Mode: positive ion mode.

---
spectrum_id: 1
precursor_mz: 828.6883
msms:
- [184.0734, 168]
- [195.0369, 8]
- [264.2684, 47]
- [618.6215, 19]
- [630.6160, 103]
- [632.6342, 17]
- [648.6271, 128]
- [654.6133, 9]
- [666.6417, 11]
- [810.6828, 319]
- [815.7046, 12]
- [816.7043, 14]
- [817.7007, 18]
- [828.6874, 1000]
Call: Precursor loses H2O to 810.6828, C6H12O6 to 648.6271. Retention 8.3 min.

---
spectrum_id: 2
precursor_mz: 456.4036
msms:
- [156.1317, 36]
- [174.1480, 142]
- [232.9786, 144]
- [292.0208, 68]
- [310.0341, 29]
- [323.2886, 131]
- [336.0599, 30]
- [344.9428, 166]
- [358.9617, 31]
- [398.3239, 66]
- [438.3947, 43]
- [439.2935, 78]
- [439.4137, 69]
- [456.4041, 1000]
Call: Tentative composition C27H54NO4+. Retention 4.5 min.

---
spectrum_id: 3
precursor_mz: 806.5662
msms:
- [146.9821, 11, "C2H5NaO4P+"]
- [184.0743, 181]
- [601.5206, 21]
- [623.5022, 91]
- [747.4921, 111, "C41H73NaO8P+ loss of C3H9N"]
- [748.5825, 9]
- [785.5843, 7]
- [803.9812, 14]
- [806.5669, 1000, "precursor"]
Call: Tentative composition C44H82NNaO8P+. Class: Glycerophospholipids. This scan alone may not settle the call. Retention 6.5 min.

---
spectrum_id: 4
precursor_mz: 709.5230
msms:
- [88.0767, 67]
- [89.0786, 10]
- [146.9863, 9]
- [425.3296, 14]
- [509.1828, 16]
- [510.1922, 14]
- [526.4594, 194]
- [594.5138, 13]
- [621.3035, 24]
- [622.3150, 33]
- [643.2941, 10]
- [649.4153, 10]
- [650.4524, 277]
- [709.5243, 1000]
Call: Precursor loses C3H9N to 650.4524. Low-mass fragments fit 88.0767 C4H10NO+. Retention 5.0 min.

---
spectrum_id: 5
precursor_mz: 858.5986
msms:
- [184.0732, 129, "C5H15NO4P+"]
- [548.3726, 6]
- [675.5397, 6]
- [758.5535, 6]
- [758.5978, 8]
- [759.5714, 101, "C46H80O6P+ loss of C4H5NO2"]
- [785.5685, 10]
- [799.4684, 12]
- [799.5253, 7, "C47H76O8P+ loss of C3H9N"]
- [800.5672, 6, "C47H79NO7P+ loss of C3H6O"]
- [820.5953, 8]
- [820.6288, 7]
- [855.8376, 7]
- [858.6008, 1000, "precursor"]
Call: Ion C50H85NO8P+, likely [M+H]+ of C50H84NO8P; structure open. Class: Glycerophospholipids. Retention 6.5 min.

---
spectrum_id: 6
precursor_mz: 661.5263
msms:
- [264.2700, 117, "C18H34N+"]
- [280.2647, 46, "C18H34NO+"]
- [502.5003, 386, "C34H64NO+ loss of C2H10NO5P"]
- [520.5097, 1000, "C34H66NO2+ loss of C2H8NO4P"]
- [600.4780, 50, "C34H67NO5P+ loss of C2H7NO"]
- [643.5174, 124, "C36H72N2O5P+ loss of H2O"]
- [661.5275, 682, "precursor"]
Call: Probably PE-Cer 34:1;O2, C36H73N2O6P, as [M+H]+. Retention 6.0 min.

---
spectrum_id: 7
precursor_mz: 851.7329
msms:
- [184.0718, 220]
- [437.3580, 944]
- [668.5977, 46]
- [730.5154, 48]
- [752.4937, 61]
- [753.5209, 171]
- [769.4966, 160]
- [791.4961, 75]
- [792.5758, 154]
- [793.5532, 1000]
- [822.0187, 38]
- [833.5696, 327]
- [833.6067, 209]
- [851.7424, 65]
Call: Tentative composition C50H100NaO8+. This ion alone may not settle the call. Retention 5.6 min.

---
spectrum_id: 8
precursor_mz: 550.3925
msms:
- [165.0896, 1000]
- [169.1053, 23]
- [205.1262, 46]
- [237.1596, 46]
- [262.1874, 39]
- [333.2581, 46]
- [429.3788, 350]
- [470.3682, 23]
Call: Tentative composition C32H56NO4S+. This scan alone may not settle the call. Retention 4.6 min.

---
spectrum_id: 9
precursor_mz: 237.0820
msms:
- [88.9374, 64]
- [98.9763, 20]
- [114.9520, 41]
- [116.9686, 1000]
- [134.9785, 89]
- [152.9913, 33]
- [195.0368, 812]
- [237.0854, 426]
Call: Probably not a sample metabolite as such: calcium adduct ion, CaC8H21O3S+. Retention 7.1 min.

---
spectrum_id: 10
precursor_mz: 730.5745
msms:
- [184.0741, 243, "C5H15NO4P+"]
- [589.5129, 1000]
Call: Tentative composition C41H81NO7P+. Retention 6.7 min.

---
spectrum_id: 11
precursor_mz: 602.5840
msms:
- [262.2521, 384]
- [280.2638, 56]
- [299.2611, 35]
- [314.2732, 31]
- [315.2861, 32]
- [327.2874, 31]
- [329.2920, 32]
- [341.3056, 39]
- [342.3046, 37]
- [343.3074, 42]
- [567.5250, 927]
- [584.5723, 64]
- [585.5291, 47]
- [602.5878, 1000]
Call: Tentative composition C40H76NO2+. This scan alone may not settle the call. Retention 8.2 min.

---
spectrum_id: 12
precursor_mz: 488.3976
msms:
- [57.0701, 21]
- [109.1010, 23]
- [127.1129, 95, "C8H15O+"]
- [195.0317, 39]
- [195.0453, 40]
- [201.1467, 27]
- [299.2325, 66]
- [327.2549, 1000, "C19H35O4+ loss of C8H19NO2"]
- [337.2741, 108]
Call: Tentative composition C27H54NO6+. Retention 5.3 min.

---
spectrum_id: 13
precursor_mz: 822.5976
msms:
- [124.9987, 8]
- [184.0730, 209, "C5H15NO4P+"]
- [478.3227, 7]
- [496.3329, 10]
- [524.3129, 9]
- [623.4935, 9]
- [764.5559, 340, "C44H79NO7P+ loss of C3H6O"]
- [806.5652, 73]
- [822.5970, 1000, "precursor"]
Call: Tentative composition C47H85NO8P+. This scan alone may not settle the call. Retention 6.2 min.

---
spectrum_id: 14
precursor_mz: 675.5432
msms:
- [184.0732, 554, "C5H15NO4P+"]
- [673.2554, 26]
- [675.5417, 1000, "precursor"]
Call: Probably SM 32:1;O2, C37H75N2O6P, as [M+H]+. This ion alone may not settle the call. Retention 5.5 min.

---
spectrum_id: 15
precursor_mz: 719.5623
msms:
- [184.0736, 441, "C5H15NO4P+"]
- [701.5595, 48, "C39H78N2O6P+ loss of H2O"]
- [719.5670, 1000, "precursor"]
Call: Ion C39H80N2O7P+, likely [M+H]+ of C39H79N2O7P; structure open. Retention 4.8 min.

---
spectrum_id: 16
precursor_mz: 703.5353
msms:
- [124.9996, 26]
- [184.0741, 1000, "C5H15NO4P+"]
- [185.0770, 322]
- [186.0786, 134]
- [685.5578, 43]
Call: Tentatively the lipid SM 33:2;O3 (C38H75N2O7P, [M+H]+). Retention 5.4 min.

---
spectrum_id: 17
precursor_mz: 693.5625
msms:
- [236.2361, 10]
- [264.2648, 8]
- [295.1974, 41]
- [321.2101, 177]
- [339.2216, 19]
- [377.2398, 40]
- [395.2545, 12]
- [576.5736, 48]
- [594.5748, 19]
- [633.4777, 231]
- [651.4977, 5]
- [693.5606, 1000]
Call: Tentative composition C40H78NaO7+. This ion alone may not settle the call. Retention 8.1 min.

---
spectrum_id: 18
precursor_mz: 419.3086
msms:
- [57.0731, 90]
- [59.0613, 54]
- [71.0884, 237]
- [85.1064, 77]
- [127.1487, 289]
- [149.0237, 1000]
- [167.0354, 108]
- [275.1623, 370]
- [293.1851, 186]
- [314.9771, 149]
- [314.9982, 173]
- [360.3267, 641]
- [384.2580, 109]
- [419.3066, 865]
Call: Low-mass fragments fit 127.1487 C9H19+, 59.0613 C2H7N2+. Retention 4.6 min.

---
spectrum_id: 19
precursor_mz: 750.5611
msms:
- [184.0735, 282, "C5H15NO4P+"]
- [542.4830, 8]
- [609.4875, 8]
- [703.5720, 206]
- [704.5851, 24]
- [732.5599, 7]
- [748.1808, 7]
- [750.5634, 1000, "precursor"]
Call: Ion C40H81NO9P+, likely [M+H]+ of C40H80NO9P; structure open. Class: Glycerophospholipids. Retention 5.8 min.

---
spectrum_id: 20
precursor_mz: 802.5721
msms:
- [184.0745, 608, "C5H15NO4P+"]
- [185.0770, 55]
- [743.4731, 101]
- [743.5751, 89]
- [744.5812, 1000]
- [772.5911, 57]
- [784.5580, 58, "C42H79N3O8P+ loss of H2O"]
- [784.6022, 69]
- [785.5901, 101]
- [786.5933, 82]
- [794.5692, 45]
- [795.5760, 80]
- [796.5809, 66]
- [797.5687, 43]
Call: Tentative composition C42H81N3O9P+. This ion alone may not settle the call. Retention 6.6 min.

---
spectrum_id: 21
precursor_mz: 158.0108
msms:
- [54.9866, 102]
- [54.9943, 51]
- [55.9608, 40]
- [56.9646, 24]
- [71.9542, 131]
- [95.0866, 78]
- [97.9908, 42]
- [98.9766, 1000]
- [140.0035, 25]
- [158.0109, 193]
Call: Reads as inorganic or metal-containing ion. Retention 7.7 min.

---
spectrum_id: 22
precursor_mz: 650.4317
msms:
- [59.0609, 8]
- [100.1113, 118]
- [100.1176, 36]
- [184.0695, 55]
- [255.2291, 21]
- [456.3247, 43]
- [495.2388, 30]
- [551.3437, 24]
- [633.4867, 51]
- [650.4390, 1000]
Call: Low-mass fragments fit 100.1113 C6H14N+, 59.0609 C2H7N2+. Retention 5.8 min.

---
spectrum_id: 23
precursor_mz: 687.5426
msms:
- [184.0736, 376, "C5H15NO4P+"]
- [195.0449, 20, "C13H7O2+"]
- [217.0241, 14]
- [687.5469, 1000, "precursor"]
Call: Probably SM 33:2;O2, C38H75N2O6P, as [M+H]+. Retention 5.4 min.

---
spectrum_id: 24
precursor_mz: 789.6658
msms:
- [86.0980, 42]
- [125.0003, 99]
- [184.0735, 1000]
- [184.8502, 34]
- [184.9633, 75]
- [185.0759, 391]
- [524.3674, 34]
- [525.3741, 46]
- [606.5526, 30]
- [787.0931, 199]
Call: Probably SM 39:2;O2, C44H87N2O6P, as [M+NH4]+. What was isolated is the M+1 isotope of that ion. Retention 7.4 min.

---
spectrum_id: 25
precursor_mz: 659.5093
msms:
- [262.2512, 63]
- [280.2652, 32]
- [500.4846, 314, "C34H62NO+ loss of C2H10NO5P"]
- [518.4926, 1000, "C34H64NO2+ loss of C2H8NO4P"]
- [598.4500, 74]
- [641.4821, 56]
- [641.5045, 93, "C36H70N2O5P+ loss of H2O"]
- [659.5148, 732, "precursor"]
Call: Tentatively the lipid PE-Cer 34:2;O2 (C36H71N2O6P, [M+H]+). Retention 5.5 min.

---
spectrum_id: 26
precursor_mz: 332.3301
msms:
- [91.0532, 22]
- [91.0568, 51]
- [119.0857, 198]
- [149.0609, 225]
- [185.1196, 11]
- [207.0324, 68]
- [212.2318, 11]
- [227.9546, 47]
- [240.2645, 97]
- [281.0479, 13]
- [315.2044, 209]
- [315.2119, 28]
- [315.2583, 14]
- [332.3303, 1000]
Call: Tentative composition C23H42N+. This spectrum alone may not be enough to confirm it. Retention 4.5 min.

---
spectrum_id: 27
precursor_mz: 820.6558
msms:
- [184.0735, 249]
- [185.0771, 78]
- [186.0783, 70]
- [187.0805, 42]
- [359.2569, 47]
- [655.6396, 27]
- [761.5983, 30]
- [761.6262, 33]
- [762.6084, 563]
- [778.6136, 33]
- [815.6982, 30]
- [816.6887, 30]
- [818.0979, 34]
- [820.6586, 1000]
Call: Tentative composition C47H92NNaO6P+. This ion alone may not settle the call. Retention 8.3 min.

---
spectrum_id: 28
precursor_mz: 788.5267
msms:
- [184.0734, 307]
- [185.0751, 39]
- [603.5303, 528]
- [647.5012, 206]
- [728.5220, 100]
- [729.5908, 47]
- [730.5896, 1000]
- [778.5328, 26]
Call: Tentative composition C45H75NO8P+. This scan alone may not settle the call. Retention 6.1 min.

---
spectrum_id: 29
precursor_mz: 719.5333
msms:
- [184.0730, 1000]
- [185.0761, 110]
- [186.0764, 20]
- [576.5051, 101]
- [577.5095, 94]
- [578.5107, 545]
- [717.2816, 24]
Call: Candidate ion formulas, none certain: C38H76N2O8P+ (95% of fragment height). Retention 6.5 min.

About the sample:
Sample origin: Homo sapiens
Method: positive mode QTOF
Clinical group: bipolar disorder (type I)
Material: fasted plasma
Title: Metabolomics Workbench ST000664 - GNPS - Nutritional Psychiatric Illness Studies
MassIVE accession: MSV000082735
